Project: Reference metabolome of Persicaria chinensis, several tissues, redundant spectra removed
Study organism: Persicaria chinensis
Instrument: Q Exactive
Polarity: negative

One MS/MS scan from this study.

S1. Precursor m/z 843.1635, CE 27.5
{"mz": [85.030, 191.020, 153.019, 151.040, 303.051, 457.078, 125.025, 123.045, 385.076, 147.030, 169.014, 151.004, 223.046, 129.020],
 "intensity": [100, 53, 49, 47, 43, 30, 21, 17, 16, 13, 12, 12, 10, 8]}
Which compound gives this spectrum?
Ion formula probably C38H35O22-. (p = 0.84).
Peak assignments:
  85.030 C4H5O2-
  123.045 C7H7O2-
  125.025 C6H5O3-
  129.020 C5H5O4-
  147.030 C5H7O5-
  151.040 C8H7O3-
  153.019 C7H5O4-
  169.014 C7H5O5-
  191.020 C6H7O7-
  223.046 C7H11O8-
  303.051 C15H11O7-
  457.078 C22H17O11-
